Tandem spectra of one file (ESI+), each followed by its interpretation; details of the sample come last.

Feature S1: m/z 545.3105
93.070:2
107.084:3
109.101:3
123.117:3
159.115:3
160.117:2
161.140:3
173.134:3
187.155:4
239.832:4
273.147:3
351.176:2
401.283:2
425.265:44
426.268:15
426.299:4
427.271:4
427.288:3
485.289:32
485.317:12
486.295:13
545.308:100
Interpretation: Best ion formula, uncertain: C31H45O8+. This scan alone may not settle the call. tR 10.0 min.

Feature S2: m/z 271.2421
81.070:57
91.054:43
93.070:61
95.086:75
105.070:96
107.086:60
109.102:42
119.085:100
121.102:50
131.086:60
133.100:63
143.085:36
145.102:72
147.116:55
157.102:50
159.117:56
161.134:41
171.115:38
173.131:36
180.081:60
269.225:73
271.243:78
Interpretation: Low-mass fragments fit 159.117 C12H15+, 147.116 C11H15+, 143.085 C11H11+, 131.086 C10H11+, 119.085 C9H11+, 105.070 C8H9+, 95.086 C7H11+, 93.070 C7H9+, 91.054 C7H7+, 81.070 C6H9+. Ranked ion formulas (unconfirmed): C20H31+ (48% of fragment height). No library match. tR 10.1 min.

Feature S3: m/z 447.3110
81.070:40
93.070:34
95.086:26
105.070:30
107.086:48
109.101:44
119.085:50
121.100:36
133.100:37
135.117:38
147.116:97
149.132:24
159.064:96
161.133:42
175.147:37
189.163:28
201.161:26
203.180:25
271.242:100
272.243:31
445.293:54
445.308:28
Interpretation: Low-mass fragments fit 149.132 C11H17+, 135.117 C10H15+, 119.085 C9H11+, 109.101 C8H13+, 105.070 C8H9+, 95.086 C7H11+, 93.070 C7H9+, 81.070 C6H9+. No formula scored well. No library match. tR 10.3 min.

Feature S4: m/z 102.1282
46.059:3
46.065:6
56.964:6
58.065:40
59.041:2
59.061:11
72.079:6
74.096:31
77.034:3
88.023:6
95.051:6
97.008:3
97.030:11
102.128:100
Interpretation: Mass differences fit C2H4 to 74.096, C4H8 to 46.065. Low-mass fragments fit 74.096 C4H12N+, 58.065 C3H8N+, 46.065 C2H8N+. No formula scored well. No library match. tR 9.9 min.

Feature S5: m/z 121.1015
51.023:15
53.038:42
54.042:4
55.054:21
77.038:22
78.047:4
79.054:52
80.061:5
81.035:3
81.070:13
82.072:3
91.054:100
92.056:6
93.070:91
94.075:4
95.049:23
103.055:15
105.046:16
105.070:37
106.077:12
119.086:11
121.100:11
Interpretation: Mass differences fit C2H4 to 93.070, C3H6 to 79.054, C5H8 to 53.038. Low-mass fragments fit 105.070 C8H9+, 93.070 C7H9+, 91.054 C7H7+, 81.070 C6H9+, 79.054 C6H7+, 55.054 C4H7+, 53.038 C4H5+, 51.023 C4H3+. No formula scored well. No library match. tR 10.1 min.

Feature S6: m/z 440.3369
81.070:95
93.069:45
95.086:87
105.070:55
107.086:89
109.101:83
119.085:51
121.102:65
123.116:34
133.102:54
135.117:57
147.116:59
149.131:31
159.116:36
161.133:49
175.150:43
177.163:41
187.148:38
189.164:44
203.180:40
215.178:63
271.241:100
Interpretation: Low-mass fragments fit 161.133 C12H17+, 159.116 C12H15+, 147.116 C11H15+, 135.117 C10H15+, 133.102 C10H13+, 123.116 C9H15+, 119.085 C9H11+, 109.101 C8H13+, 107.086 C8H11+, 105.070 C8H9+, 95.086 C7H11+, 93.069 C7H9+, 81.070 C6H9+. Ranked ion formulas (unconfirmed): C25H46NO5+ (70% of fragment height). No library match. tR 10.0 min.

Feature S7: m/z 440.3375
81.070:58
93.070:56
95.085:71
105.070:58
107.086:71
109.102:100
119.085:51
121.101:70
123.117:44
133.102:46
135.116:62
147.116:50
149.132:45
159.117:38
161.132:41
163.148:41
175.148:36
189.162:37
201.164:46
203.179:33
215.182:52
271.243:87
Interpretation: Low-mass fragments fit 163.148 C12H19+, 161.132 C12H17+, 159.117 C12H15+, 149.132 C11H17+, 147.116 C11H15+, 135.116 C10H15+, 123.117 C9H15+, 121.101 C9H13+, 119.085 C9H11+, 107.086 C8H11+, 95.085 C7H11+, 93.070 C7H9+, 81.070 C6H9+. No formula scored well. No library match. tR 10.0 min.

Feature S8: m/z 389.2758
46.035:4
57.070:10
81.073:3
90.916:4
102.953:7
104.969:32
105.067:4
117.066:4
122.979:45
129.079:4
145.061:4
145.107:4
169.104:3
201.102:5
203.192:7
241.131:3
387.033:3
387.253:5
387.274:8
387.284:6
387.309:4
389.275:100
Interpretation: Low-mass fragments fit 145.061 C5H9N2O3+, 57.070 C4H9+. No formula scored well. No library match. tR 10.3 min.

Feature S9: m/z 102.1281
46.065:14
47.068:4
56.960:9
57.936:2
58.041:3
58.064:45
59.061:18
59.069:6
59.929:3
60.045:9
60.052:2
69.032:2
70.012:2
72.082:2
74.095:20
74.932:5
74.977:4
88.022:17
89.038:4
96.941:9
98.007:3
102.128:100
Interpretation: Mass differences fit C4H8 to 46.065. Low-mass fragments fit 46.065 C2H8N+. No formula scored well. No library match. tR 10.1 min.

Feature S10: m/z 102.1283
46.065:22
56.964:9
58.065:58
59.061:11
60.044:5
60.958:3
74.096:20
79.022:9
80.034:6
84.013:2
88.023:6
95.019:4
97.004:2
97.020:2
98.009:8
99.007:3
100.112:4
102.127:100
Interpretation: Mass differences fit C4H8 to 46.065. Low-mass fragments fit 100.112 C6H14N+, 74.096 C4H12N+, 58.065 C3H8N+, 46.065 C2H8N+. No formula scored well. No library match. tR 10.1 min.

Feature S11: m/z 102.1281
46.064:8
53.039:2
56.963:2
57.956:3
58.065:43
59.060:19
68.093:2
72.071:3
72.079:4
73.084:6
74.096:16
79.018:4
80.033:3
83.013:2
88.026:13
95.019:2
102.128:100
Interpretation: Mass differences fit C2H4 to 74.096. Low-mass fragments fit 74.096 C4H12N+, 58.065 C3H8N+. No formula scored well. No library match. tR 10.3 min.

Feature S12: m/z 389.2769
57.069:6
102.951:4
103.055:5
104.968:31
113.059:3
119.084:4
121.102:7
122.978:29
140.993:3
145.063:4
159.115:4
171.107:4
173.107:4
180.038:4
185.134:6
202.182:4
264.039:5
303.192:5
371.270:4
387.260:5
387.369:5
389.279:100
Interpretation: Low-mass fragments fit 173.107 C11H13N2+, 57.069 C4H9+. No formula scored well. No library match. tR 10.3 min.

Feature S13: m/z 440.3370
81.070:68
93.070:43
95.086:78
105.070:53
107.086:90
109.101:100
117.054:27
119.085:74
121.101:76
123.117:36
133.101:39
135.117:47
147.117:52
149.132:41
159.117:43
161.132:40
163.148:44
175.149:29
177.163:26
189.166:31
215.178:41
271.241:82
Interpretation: Likely formula C25H42O5 ([M+NH4]+, ion C25H46NO5+). This ion alone may not settle the call. tR 9.9 min.
Peaks:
- 215.178 C16H23+
- 177.163 C13H21+
- 163.148 C12H19+
- 161.132 C12H17+
- 159.117 C12H15+
- 149.132 C11H17+
- 147.117 C11H15+
- 135.117 C10H15+
- 133.101 C10H13+
- 123.117 C9H15+
- 121.101 C9H13+
- 119.085 C9H11+
- 117.054 C5H9O3+
- 109.101 C8H13+
- 107.086 C8H11+
- 105.070 C8H9+
- 95.086 C7H11+
- 93.070 C7H9+
- 81.070 C6H9+

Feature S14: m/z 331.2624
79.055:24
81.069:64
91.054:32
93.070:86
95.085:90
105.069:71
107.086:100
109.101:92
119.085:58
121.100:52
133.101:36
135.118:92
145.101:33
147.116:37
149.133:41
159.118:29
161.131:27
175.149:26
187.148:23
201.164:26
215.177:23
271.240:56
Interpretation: Likely formula C22H34O2 ([M+H]+, ion C22H35O2+). tR 10.0 min.
Peaks:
- 201.164 C15H21+
- 187.148 C14H19+
- 149.133 C11H17+
- 147.116 C11H15+
- 145.101 C11H13+
- 133.101 C10H13+
- 121.100 C9H13+
- 119.085 C9H11+
- 109.101 C8H13+
- 107.086 C8H11+
- 105.069 C8H9+
- 95.085 C7H11+
- 93.070 C7H9+
- 91.054 C7H7+
- 81.069 C6H9+

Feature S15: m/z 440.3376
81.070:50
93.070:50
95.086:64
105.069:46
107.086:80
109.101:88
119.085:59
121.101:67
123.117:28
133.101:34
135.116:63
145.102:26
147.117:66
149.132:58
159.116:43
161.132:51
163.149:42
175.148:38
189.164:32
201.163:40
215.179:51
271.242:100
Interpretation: Low-mass fragments fit 161.132 C12H17+, 149.132 C11H17+, 147.117 C11H15+, 135.116 C10H15+, 133.101 C10H13+, 123.117 C9H15+, 121.101 C9H13+, 119.085 C9H11+, 109.101 C8H13+, 107.086 C8H11+, 105.069 C8H9+, 95.086 C7H11+, 93.070 C7H9+, 81.070 C6H9+. No formula scored well. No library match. tR 9.9 min.

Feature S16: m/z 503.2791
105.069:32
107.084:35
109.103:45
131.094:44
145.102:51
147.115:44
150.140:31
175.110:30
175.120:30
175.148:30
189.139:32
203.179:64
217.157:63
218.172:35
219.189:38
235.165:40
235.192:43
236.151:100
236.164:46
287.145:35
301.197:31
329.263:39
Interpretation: Low-mass fragments fit 105.069 C8H9+. No formula scored well. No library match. tR 10.3 min.

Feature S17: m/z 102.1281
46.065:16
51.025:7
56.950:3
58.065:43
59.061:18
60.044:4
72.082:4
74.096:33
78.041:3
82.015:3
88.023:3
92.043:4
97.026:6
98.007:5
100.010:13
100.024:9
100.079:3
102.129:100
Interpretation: Mass differences fit C2H4 to 74.096, C4H8 to 46.065. Low-mass fragments fit 74.096 C4H12N+, 46.065 C2H8N+. No formula scored well. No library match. tR 10.1 min.

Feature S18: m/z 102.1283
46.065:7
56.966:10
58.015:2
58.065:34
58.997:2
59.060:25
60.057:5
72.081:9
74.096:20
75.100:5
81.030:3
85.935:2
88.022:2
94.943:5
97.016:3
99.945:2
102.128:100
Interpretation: Low-mass fragments fit 74.096 C4H12N+, 72.081 C4H10N+, 58.065 C3H8N+, 46.065 C2H8N+. No formula scored well. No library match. tR 10.3 min.

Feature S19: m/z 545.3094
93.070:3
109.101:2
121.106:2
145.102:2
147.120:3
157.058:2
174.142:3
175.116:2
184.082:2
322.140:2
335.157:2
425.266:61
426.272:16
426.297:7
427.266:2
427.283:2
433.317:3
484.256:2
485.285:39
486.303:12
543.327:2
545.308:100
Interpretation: Likely formula C31H44O8 ([M+H]+, ion C31H45O8+). tR 10.0 min.

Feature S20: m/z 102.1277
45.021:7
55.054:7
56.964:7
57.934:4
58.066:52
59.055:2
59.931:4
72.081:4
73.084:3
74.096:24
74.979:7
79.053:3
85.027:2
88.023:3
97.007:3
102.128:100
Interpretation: Likely formula C6H15N ([M+H]+, ion C6H16N+). Class: Organonitrogen compounds. This scan alone may not settle the call. tR 10.0 min.
Peaks:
- 102.128 C6H16N+ precursor
- 74.096 C4H12N+ (loss of C2H4)
- 72.081 C4H10N+ (loss of C2H6)
- 58.066 C3H8N+ (loss of C3H8)
- 55.054 C4H7+ (loss of C2H9N)
Ranked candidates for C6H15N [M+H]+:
- 0.46 Triethylamine, CCN(CC)CC
- 0.54 other

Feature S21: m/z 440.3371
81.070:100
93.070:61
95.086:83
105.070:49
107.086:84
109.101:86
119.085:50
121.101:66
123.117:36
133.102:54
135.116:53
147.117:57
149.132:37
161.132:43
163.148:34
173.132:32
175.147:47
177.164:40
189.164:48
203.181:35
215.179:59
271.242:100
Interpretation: Low-mass fragments fit 173.132 C13H17+, 163.148 C12H19+, 161.132 C12H17+, 149.132 C11H17+, 147.117 C11H15+, 135.116 C10H15+, 123.117 C9H15+, 121.101 C9H13+, 119.085 C9H11+, 109.101 C8H13+, 107.086 C8H11+, 105.070 C8H9+, 95.086 C7H11+, 93.070 C7H9+, 81.070 C6H9+. Ranked ion formulas (unconfirmed): C25H46NO5+ (80% of fragment height). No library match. tR 10.0 min.

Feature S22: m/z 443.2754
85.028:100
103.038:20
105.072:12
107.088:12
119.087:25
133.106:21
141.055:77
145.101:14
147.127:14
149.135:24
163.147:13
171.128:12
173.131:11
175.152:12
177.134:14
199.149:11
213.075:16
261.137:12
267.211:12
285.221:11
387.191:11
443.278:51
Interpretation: Low-mass fragments fit 163.147 C12H19+, 145.101 C11H13+. No formula scored well. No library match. tR 10.3 min.

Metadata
Organism: Dictyotales
Acquired on: UHPLC-ESI-MS qTof
Preparation in this study: Algal samples extracted, analysed by UHPLC-ESI-qTOF MS/MS.
Title: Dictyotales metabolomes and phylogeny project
